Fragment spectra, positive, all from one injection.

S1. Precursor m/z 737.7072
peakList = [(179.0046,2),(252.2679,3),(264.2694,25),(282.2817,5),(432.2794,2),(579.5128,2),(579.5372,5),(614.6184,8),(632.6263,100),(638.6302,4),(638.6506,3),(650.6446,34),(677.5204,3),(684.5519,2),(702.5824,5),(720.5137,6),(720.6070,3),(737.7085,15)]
Ranked ion formulas (unconfirmed): C46H93N2O4+ 0.08. It comes off at 9.0 min.

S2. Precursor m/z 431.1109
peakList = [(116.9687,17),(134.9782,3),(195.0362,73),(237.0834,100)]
Ranked ion formulas (unconfirmed): C21H18F3N4OS+ 0.21. It comes off at 9.2 min.

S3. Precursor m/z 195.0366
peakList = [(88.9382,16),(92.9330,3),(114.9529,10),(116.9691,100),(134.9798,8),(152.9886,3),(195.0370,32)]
Likely inorganic or metal-containing ion. Estimated probability 0.80. It comes off at 9.7 min.

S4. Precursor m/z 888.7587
peakList = [(237.0848,2),(571.4615,2),(573.4874,2,"C37H65O4+"),(575.4996,3,"C37H67O4+"),(577.5184,5,"C37H69O4+"),(588.4644,4,"C36H62NO5+"),(589.4752,9),(590.4841,11),(591.4877,13,"C36H65NO5+•"),(597.4840,4),(600.5023,3,"C38H66NO4+"),(601.5110,9,"C38H67NO4+•"),(602.5263,3),(603.5327,4,"C39H71O4+"),(830.7017,2),(853.7231,34,"C55H97O6+ loss of H2O + NH3"),(871.7275,15),(888.7463,100)]
The ion is C55H102NO7+. Likely class: Glycerolipids. This scan alone may not settle the call. Estimated probability 0.95. It comes off at 9.2 min.

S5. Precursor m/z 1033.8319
peakList = [(282.2795,15,"C18H36NO+"),(308.2957,42,"C20H38NO+"),(310.3100,24,"C20H40NO+"),(609.5192,11),(611.5410,24),(613.5659,2),(637.5575,9),(748.5267,10,"C43H75NO7P+"),(839.6338,3),(839.6806,4),(973.5759,2),(1016.8008,100,"C61H111NO8P+ loss of NH3")]
Tentative composition C61H114N2O8P+. Estimated probability 0.65. It comes off at 8.8 min.
Candidates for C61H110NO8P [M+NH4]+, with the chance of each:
- 0.14 CCC=CCC=CCC=CCC=CCC=CCCCCCCCCCCCCCCCCCCCCCC(=O)OCC(O)COP(=O)(O)OCCNC(=O)CCCCCCCCCC=CCCCCCC
- 0.12 CCCCC=CCCCCCCCCCCCCOCC(COP(=O)(O)OCCNC(=O)CCCCCCCCCC=CCCCCCC)OC(=O)CCCC=CCC=CCC=CCC=CCCCCC
- 0.74 other

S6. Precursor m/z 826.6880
peakList = [(161.1332,3,"C12H17+"),(525.3937,7,"C34H53O4+"),(527.4058,29),(529.4223,5,"C34H57O4+"),(603.5342,62,"C39H71O4+"),(826.6904,100,"precursor")]
Tentative composition C52H92NO6+. It comes off at 9.7 min.

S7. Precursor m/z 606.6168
peakList = [(266.2841,28,"C18H36N+"),(284.2958,5,"C18H38NO+"),(340.3571,9,"C22H46NO+"),(588.6034,32),(589.6022,1),(604.6702,1),(606.6158,100,"precursor")]
The ion is C40H80NO2+. Likely class: Sphingolipids. Estimated probability 1.00. It comes off at 8.7 min.
Candidates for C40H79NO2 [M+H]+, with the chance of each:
- 0.43 N-[(E,2S,3R)-3-hydroxyoctadec-4-en-2-yl]docosanamide, CCCCCCCCCCCCCC=CC(O)C(C)NC(=O)CCCCCCCCCCCCCCCCCCCCC
- 0.03 CCCCCCCCCCCCCC=CC(O)CCNC(=O)CCCCCCCCCCCCCCCCCCCCC (in silico)
- 0.03 CCCCCCCCCCCCCC=CCC(CO)NC(=O)CCCCCCCCCCCCCCCCCCCCC (in silico)
- 0.51 other

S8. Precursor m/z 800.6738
peakList = [(161.1324,4,"C12H17+"),(501.3921,18,"C32H53O4+"),(520.5063,4,"C34H66NO2+"),(527.4071,28,"C34H55O4+"),(577.5162,73,"C37H69O4+"),(800.6743,100,"precursor")]
Tentative composition C50H90NO6+. It comes off at 9.7 min.

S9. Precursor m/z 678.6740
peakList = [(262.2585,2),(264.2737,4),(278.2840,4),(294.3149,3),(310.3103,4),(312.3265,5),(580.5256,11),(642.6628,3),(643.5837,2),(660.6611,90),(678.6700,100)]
Ranked ion formulas (unconfirmed): C44H88NO3+ 0.96. If right, neutral C44H87NO3, [M+H]+. Assuming C44H88NO3+: peaks explained: 660.6611 C44H86NO2+, 312.3265 C20H42NO+, 310.3103 C20H40NO+, 278.2840 C19H36N+. It comes off at 9.1 min.

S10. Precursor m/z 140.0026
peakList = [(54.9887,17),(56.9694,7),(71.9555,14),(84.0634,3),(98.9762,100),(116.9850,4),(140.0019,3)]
Likely inorganic or metal-containing ion. Estimated probability 0.80. It comes off at 8.8 min.

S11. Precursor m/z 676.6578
peakList = [(264.2693,16,"C18H34N+"),(280.2992,2),(282.2794,3),(292.3003,26,"C20H38N+"),(310.3098,5,"C20H40NO+"),(640.6359,11,"C44H82NO+ loss of 2 H2O"),(658.6461,100,"C44H84NO2+ loss of H2O")]
Tentatively the lipid Cer 44:2;O2 (C44H85NO3, [M+H]+). Estimated probability 0.99. It comes off at 9.0 min.

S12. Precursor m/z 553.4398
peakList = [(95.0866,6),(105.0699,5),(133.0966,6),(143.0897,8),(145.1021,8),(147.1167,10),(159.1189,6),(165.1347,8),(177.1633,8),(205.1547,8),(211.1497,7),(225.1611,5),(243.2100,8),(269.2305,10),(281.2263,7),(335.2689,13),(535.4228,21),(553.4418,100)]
Tentative composition C40H57O+. It comes off at 8.9 min.

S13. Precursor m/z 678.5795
peakList = [(147.1117,4),(161.1330,3),(215.1765,2),(243.2128,3),(367.3353,11,"C27H43+"),(369.3515,100,"C27H45+"),(580.5374,3),(661.5544,43,"C45H73O3+ loss of NH3"),(661.6933,2),(678.5746,19,"precursor")]
Tentatively the lipid CE 18:4;O (C45H72O3, [M+NH4]+). Estimated probability 0.75. It comes off at 10.4 min.

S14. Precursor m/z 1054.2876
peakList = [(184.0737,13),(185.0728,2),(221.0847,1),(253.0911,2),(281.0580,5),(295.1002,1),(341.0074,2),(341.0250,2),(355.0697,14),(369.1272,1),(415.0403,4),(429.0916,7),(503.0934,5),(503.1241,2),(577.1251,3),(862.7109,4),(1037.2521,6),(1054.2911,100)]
Likely siloxane background ion. This scan alone may not settle the call. Estimated probability 0.93. It comes off at 10.0 min.

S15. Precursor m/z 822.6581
peakList = [(161.1322,2,"C12H17+"),(184.0751,1,"C12H10NO+"),(502.5007,2,"C34H64NO+"),(523.3781,4,"C34H51O4+"),(523.4731,1),(525.3902,10),(527.4118,7,"C34H55O4+"),(549.4586,2),(549.4897,1),(573.4807,1),(599.4999,31,"C39H67O4+"),(762.6338,3),(763.5662,1),(787.6111,1),(804.7200,6),(805.6317,4,"C52H85O6+ loss of NH3"),(820.0316,1),(822.6550,100,"precursor")]
Ion C52H88NO6+, likely [M+NH4]+ of C52H84O6; structure open. Likely class: Glycerolipids. Estimated probability 0.85. It comes off at 9.2 min.

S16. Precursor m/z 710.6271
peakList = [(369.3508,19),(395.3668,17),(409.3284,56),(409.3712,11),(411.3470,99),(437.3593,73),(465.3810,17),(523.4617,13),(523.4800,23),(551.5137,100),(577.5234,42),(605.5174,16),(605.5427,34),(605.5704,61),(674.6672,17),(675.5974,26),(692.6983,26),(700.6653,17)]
The ion is C43H84NO6+. It comes off at 9.4 min.

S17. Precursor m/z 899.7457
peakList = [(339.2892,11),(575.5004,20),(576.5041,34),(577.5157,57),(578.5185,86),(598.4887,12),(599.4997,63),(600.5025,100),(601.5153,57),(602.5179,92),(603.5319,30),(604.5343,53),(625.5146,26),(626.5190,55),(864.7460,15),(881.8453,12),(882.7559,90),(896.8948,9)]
Tentative composition C55H104KO6+. Another ion of the same compound would help confirm this. It comes off at 10.4 min.

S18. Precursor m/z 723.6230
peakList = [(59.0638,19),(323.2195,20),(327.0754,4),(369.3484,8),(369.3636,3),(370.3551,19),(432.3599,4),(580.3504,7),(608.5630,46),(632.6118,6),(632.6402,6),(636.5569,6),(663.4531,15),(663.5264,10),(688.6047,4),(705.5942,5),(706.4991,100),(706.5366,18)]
Tentative composition C43H83N2O6+. Another ion of the same compound would help confirm this. It comes off at 8.9 min.

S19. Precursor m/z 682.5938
peakList = [(264.2682,14,"C18H34N+"),(265.2494,6),(282.2723,6),(328.3204,4,"C20H42NO2+"),(382.3996,4),(383.3131,40,"C23H43O4+"),(385.3424,17),(409.3325,45,"C25H45O4+"),(437.3610,5,"C27H49O4+"),(549.4915,10),(553.3197,8),(577.5182,52,"C37H69O4+"),(608.4080,6),(646.6234,4),(646.6544,5),(664.6527,58),(665.4583,24),(682.5984,100,"precursor")]
Tentative composition C41H80NO6+. This scan alone may not settle the call. Estimated probability 0.78. It comes off at 8.9 min.

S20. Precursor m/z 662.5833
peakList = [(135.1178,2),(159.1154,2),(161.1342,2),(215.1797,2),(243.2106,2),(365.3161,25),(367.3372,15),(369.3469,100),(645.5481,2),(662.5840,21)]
Tentative composition C45H76NO2+. This scan alone may not settle the call. Some main peaks are unassigned, so the spectrum may be mixed. It comes off at 10.4 min.

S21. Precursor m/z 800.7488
peakList = [(184.0728,8),(217.0173,6),(236.2336,3),(262.2529,3),(264.2678,28,"C18H34N+"),(411.0359,3),(412.0480,6),(413.0496,3),(479.4185,4),(502.4925,21),(503.4113,3),(518.4960,14,"C34H64NO2+"),(520.5049,21),(544.4973,5),(606.0834,3),(782.5688,4),(782.7365,100,"C52H96NO3+ loss of H2O"),(798.1414,3)]
Ion C52H98NO4+, likely [M+H]+ of C52H97NO4; structure open. Estimated probability 0.87. It comes off at 9.5 min.
Candidates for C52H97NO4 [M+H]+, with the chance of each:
- 0.17 CCCCCC=CCC=CCCCCCCCC(=O)OCC(NC(=O)CCCCCCCCCCCCCCC)C(O)C=CCCCCCCCCCCCCC (in silico)
- 0.83 other

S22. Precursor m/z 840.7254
peakList = [(184.0732,7),(195.0383,6),(264.2680,18,"C18H34N+"),(453.0908,7),(628.9992,5),(642.6395,5,"C40H84NO4+"),(642.6641,12),(660.6595,45,"C48H84+•"),(673.6217,5),(678.6685,8),(699.6584,31),(763.5095,9),(775.5454,12),(782.5585,19),(805.6983,9,"C50H93O7+ loss of H2O + NH3"),(822.6707,11),(822.7145,100,"C50H96NO7+ loss of H2O"),(823.0268,5)]
Ion C50H98NO8+, likely [M+H]+ of C50H97NO8; structure open. Likely class: Sphingolipids. Estimated probability 0.88. It comes off at 8.9 min.

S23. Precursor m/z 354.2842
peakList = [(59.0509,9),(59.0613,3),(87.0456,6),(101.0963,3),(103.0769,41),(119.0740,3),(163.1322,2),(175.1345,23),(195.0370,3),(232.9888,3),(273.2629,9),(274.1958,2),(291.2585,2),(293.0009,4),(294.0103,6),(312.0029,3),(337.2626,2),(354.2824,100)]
Low-mass fragments fit 163.1322 C8H19O3+, 59.0613 C2H7N2+. It comes off at 9.9 min.

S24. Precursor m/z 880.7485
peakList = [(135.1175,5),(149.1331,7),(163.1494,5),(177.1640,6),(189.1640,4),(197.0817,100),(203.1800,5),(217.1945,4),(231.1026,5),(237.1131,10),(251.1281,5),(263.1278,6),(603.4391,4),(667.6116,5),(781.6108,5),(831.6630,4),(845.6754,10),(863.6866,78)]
Low-mass fragments fit 163.1494 C12H19+, 149.1331 C11H17+, 135.1175 C10H15+. It comes off at 10.0 min.

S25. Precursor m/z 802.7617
peakList = [(184.0715,2),(262.2533,2),(264.2675,20,"C18H34N+"),(502.3912,2),(502.4966,19,"C34H64NO+"),(503.4041,6),(505.4264,5,"C32H57O4+"),(520.5068,4),(522.5206,7),(528.4122,4),(529.4186,6),(540.5299,3),(547.4711,4,"C35H63O4+"),(573.4896,2),(578.5221,11),(579.5237,16),(601.5175,12),(784.7509,100,"C52H98NO3+ loss of H2O")]
[M+H]+ of C52H99NO4; a weak lead is CCCCCCCCC=CCCCCCCCC(=O)OCC(NC(=O)CCCCCCCCCCCCCCC)C(O)C=CCCCCCCCCCCCCC or something close to it. Estimated probability 0.51. It comes off at 9.7 min.
Candidates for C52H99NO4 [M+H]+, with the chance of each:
- 0.51 CCCCCCCCC=CCCCCCCCC(=O)OCC(NC(=O)CCCCCCCCCCCCCCC)C(O)C=CCCCCCCCCCCCCC
- 0.16 CCCCCCCCC=CCCCCCCCC(=O)NC(COC(=O)CCCCCCCCCCCCCCC)C(O)C=CCCCCCCCCCCCCC
- 0.33 other

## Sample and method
Sample origin: Homo sapiens
Sample metadata: material: blood plasma; time: baseline before first ECT; method: QTOF positive mode; treatment: electroconvulsive therapy; clinical group: treatment-resistant depression
Data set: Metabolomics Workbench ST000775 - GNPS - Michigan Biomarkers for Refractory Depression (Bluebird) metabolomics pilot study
